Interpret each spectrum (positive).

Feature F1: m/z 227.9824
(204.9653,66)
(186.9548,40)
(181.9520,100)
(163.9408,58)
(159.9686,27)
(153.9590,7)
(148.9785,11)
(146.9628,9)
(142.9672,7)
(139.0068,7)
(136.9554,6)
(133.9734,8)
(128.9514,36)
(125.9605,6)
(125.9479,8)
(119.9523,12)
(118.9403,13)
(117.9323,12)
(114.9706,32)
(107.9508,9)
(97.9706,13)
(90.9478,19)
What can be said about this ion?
Likely inorganic or metal-containing ion. tR 11.1 min.

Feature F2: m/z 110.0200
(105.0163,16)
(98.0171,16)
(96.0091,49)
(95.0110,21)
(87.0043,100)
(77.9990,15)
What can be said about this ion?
Reads as magnesium adduct ion (MgC2H4N3O+). tR 11.2 min.

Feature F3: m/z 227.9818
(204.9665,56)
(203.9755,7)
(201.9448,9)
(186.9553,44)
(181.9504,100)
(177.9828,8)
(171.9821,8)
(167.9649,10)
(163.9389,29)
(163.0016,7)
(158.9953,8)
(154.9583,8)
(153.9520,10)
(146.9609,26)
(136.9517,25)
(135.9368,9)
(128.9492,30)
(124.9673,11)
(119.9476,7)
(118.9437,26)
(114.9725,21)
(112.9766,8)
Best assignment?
Likely inorganic or metal-containing ion. tR 11.2 min.

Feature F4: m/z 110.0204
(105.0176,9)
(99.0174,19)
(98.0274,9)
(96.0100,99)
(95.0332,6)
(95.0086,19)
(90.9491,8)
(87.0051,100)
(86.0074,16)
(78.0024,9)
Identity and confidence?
Reads as magnesium adduct ion (MgC2H4N3O+). This scan alone may not settle the call. tR 11.2 min.

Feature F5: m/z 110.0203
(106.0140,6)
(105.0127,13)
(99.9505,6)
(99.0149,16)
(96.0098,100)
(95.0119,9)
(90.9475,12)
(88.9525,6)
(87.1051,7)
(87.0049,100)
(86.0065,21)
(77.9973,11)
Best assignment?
Reads as magnesium adduct ion (MgC2H4N3O+). This scan alone may not settle the call. tR 11.2 min.

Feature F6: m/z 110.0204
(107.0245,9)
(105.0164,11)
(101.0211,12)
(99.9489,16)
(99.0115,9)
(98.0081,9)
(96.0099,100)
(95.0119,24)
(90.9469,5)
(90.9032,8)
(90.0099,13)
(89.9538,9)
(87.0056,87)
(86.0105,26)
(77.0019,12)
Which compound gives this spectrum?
Reads as magnesium adduct ion (MgC2H4N3O+). This scan alone may not settle the call. tR 11.2 min.

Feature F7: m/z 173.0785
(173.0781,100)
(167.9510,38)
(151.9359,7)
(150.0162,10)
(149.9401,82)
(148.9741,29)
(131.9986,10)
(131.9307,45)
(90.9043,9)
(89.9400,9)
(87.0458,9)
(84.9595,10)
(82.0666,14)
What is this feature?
Likely inorganic or metal-containing ion. tR 11.3 min.

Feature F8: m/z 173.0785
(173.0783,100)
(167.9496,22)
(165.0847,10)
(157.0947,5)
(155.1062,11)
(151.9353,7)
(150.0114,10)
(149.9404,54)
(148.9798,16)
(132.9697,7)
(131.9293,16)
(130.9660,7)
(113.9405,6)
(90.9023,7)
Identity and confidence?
Likely inorganic or metal-containing ion. tR 11.4 min.

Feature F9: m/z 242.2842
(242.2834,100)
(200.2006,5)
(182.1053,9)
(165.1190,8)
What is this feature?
Ion formula C16H36N+; adduct and structure open. tR 11.7 min.

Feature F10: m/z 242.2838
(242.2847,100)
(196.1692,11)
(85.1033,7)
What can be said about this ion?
Ion formula C16H36N+; adduct and structure open. This scan alone may not settle the call. tR 11.7 min.

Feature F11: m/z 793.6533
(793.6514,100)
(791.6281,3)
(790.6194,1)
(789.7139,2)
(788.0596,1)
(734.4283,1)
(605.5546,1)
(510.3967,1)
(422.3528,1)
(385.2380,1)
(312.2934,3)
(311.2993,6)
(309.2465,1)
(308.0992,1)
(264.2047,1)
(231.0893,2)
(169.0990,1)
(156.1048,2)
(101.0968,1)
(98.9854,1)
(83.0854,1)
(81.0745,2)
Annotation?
Small ions: 101.0968 C6H13O+, 83.0854 C6H11+. Formula: undetermined. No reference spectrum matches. tR 11.9 min.

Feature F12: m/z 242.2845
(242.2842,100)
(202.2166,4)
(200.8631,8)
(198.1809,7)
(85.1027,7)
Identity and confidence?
Ion formula C16H36N+; adduct and structure open. tR 12.0 min.

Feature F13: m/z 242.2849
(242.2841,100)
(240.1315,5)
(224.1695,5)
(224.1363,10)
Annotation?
Tentative composition C16H36N+. tR 12.0 min.

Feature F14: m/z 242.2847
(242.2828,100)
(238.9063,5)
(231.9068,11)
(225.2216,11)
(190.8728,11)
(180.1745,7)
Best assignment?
Tentative composition C16H36N+. tR 12.1 min.

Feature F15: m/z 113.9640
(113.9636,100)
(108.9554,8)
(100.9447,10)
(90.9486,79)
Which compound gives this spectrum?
Reads as iron adduct ion (FeC2H4NO+). This scan alone may not settle the call. tR 12.5 min.

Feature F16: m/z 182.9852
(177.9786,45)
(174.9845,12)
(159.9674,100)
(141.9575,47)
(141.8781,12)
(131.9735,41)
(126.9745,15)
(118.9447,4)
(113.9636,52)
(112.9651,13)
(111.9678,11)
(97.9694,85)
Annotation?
Likely inorganic or metal-containing ion. tR 12.6 min.

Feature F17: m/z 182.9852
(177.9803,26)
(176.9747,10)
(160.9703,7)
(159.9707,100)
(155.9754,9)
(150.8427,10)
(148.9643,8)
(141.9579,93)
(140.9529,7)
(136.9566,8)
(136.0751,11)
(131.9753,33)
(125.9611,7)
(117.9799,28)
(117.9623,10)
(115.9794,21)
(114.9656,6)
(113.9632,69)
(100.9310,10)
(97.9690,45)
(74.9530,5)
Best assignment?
Likely inorganic or metal-containing ion. tR 12.7 min.

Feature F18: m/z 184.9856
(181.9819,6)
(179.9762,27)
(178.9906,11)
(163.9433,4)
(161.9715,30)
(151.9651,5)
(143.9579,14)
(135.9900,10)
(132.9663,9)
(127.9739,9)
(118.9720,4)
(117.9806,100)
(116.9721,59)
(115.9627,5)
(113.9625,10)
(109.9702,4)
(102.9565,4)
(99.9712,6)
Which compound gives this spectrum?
Likely inorganic or metal-containing ion. tR 12.7 min.

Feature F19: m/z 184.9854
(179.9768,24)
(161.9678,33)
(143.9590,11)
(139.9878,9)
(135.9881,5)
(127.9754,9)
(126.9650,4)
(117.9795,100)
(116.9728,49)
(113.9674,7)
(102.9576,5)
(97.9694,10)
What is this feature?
Likely inorganic or metal-containing ion. tR 12.7 min.

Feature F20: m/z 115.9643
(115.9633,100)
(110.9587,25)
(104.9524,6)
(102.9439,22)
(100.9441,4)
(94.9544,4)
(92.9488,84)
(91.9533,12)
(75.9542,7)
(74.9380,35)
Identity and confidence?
Likely inorganic or metal-containing ion. tR 12.8 min.

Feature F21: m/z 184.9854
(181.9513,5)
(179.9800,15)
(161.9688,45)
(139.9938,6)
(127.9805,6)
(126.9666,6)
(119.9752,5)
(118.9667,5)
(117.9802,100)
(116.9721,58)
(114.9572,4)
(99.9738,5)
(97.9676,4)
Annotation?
Likely inorganic or metal-containing ion. tR 12.8 min.

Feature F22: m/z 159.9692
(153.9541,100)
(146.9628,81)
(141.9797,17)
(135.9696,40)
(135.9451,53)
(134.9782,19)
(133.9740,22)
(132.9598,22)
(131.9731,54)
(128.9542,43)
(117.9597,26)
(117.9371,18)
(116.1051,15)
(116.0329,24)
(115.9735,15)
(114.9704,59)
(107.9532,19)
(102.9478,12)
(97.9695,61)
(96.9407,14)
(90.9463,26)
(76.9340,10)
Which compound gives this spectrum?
Likely inorganic or metal-containing ion. tR 12.9 min.

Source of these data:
Sample origin: Homo sapiens
Acquired on: maXis
Study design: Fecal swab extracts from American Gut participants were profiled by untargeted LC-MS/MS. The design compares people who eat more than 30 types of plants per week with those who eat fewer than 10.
Extract: 90% ethanol-water
Material: feces (swab extract)
Dataset: AMG Veg 500 09222016
MassIVE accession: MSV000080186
